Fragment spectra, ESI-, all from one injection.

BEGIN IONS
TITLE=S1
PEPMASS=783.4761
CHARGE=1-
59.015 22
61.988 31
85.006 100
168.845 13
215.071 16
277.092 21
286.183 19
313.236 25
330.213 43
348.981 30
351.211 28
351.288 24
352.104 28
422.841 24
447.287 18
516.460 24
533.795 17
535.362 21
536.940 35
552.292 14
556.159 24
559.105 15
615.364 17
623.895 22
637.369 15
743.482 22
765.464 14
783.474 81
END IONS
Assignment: Precursor loses H2O to 765.464. Fragments with one fitting formula: 59.015 C2H3O2-. Eluted at 4.3 min. Energy setting: 20.

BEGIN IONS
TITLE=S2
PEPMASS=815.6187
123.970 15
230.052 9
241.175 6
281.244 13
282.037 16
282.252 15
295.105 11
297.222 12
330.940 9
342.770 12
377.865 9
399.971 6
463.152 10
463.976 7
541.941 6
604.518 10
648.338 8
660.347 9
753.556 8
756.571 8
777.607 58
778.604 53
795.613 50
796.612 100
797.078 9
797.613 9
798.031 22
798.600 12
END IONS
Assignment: Precursor loses HF to 795.613. Eluted at 11.2 min. Energy setting: 20.

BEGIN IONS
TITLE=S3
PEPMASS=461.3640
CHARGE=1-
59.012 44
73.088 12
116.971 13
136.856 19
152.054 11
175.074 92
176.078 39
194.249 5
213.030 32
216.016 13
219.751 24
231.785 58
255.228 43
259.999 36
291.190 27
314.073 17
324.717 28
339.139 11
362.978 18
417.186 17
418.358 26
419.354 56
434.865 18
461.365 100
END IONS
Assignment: Precursor loses C2H2O to 419.354, HNCO to 418.358. Fragments with one fitting formula: 59.012 C2H3O2-. Eluted at 5.2 min. Energy setting: 20.

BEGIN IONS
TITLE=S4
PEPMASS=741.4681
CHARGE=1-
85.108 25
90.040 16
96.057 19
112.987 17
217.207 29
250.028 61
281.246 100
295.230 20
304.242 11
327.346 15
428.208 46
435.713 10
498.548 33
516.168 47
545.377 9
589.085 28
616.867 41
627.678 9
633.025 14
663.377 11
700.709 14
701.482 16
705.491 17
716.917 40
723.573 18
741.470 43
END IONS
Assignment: Best ion formula, uncertain: C38H71NaO10P-. Another ion of the same compound would help confirm this. Eluted at 4.8 min. Energy setting: 20.

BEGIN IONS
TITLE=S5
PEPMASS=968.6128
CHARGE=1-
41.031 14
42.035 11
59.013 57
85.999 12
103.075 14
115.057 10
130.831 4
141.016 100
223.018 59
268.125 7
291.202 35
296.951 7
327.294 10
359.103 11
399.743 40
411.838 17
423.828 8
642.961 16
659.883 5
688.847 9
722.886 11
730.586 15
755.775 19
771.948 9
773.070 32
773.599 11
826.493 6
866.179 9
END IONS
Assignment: Fragments with one fitting formula: 59.013 C2H3O2-, 42.035 C2H4N-. Eluted at 11.1 min. Energy setting: 20.

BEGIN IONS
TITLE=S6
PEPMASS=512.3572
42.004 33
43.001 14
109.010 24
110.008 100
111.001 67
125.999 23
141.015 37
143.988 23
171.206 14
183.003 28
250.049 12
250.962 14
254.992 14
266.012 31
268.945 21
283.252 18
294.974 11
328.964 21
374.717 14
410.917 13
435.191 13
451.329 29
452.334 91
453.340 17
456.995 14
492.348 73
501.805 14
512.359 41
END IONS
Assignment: Precursor loses HF to 492.348, C2H4O2 to 452.334. Eluted at 4.4 min. Energy setting: 20.

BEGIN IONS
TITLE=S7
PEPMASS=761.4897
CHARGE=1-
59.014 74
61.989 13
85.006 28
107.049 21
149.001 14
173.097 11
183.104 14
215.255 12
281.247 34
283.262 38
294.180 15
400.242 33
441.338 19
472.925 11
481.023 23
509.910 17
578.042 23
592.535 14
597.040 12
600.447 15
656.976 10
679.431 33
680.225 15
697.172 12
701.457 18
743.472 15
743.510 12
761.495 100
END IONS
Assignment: Precursor loses H2O to 743.472. Fragments with one fitting formula: 59.014 C2H3O2-. Eluted at 4.4 min. Energy setting: 20.

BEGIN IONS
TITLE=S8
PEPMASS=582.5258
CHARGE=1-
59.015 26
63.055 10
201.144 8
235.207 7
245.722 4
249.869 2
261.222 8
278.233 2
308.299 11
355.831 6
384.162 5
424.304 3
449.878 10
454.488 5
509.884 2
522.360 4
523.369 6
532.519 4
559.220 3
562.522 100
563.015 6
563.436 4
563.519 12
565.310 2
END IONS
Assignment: Precursor loses HF to 562.522. Fragments with one fitting formula: 59.015 C2H3O2-. Eluted at 9.4 min. Energy setting: 20.

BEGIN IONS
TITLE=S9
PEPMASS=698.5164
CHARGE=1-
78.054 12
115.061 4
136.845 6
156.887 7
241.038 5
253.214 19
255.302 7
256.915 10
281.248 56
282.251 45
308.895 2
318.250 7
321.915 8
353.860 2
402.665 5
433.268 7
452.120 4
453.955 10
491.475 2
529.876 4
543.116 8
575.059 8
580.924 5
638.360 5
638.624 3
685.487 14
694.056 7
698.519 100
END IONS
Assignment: Formula candidates: C39H73NO7P-, score 0.46. Fragments with one fitting formula: 78.054 C2H8NO2-. Eluted at 9.3 min. Energy setting: 20.

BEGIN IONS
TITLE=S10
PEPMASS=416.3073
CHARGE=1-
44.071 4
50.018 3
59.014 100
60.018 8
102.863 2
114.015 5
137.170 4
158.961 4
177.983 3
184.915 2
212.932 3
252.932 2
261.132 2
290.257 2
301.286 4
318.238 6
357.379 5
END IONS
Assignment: Best ion formula, uncertain: C23H43O6-. The selected precursor is its M+1 isotope peak. (p = 0.58). Eluted at 3.6 min. Energy setting: 20.

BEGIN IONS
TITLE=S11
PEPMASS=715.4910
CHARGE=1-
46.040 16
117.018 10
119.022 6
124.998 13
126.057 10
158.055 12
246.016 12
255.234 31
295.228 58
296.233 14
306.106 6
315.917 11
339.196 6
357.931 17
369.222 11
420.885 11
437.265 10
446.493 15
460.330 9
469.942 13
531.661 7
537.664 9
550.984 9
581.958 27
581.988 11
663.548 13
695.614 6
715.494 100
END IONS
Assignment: Tentatively the lipid PA 36:2;O (C39H73O9P, [M-H]-). Eluted at 5.0 min. Energy setting: 20.

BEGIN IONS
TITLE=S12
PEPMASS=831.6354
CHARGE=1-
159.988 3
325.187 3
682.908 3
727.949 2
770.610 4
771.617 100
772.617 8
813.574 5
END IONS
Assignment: Tentatively the lipid HexCer 38:1;O3 (C44H85NO9, [M+CH3COO]-). The selected precursor is its M+1 isotope peak. (p = 0.69). Eluted at 11.1 min. Energy setting: 20.

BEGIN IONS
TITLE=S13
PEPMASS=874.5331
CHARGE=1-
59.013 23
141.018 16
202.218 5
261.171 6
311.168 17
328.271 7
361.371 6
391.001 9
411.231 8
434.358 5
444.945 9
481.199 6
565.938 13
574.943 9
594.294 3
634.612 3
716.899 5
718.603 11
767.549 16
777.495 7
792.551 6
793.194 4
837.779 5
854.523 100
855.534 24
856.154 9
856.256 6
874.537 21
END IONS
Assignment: Precursor loses HF to 854.523. Fragments with one fitting formula: 59.013 C2H3O2-. Eluted at 10.2 min. Energy setting: 20.

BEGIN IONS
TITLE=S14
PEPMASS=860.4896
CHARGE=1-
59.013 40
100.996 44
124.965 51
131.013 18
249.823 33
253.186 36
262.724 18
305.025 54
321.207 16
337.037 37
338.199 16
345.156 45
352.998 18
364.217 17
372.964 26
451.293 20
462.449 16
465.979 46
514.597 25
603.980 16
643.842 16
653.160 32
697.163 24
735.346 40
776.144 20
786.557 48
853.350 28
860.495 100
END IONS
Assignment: Fragments with one fitting formula: 59.013 C2H3O2-. Eluted at 3.8 min. Energy setting: 20.

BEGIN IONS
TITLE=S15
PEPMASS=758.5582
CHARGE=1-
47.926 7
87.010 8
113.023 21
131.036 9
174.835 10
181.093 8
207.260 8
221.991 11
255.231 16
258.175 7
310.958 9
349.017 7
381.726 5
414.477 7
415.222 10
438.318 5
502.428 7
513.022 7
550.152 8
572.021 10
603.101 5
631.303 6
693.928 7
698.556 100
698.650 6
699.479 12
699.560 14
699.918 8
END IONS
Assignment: Precursor loses C3H9N to 699.479. Fragments with one fitting formula: 87.010 C3H3O3-. Eluted at 7.4 min. Energy setting: 20.

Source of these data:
Species named by the depositors: Mesocricetus auratus
MS platform: Agilent 6545 QTOF
This injection: material: Brain; chromatography: Reversed phase; Agilent InfinityLab Poroshell 120 EC-C18 (100 x 3mm,2.7um)
Title: Advanced Lipidomics Using UHPLC-ESI-QTOF-MS/MS Reveals Novel Lipids in Hibernating Syrian Hamsters
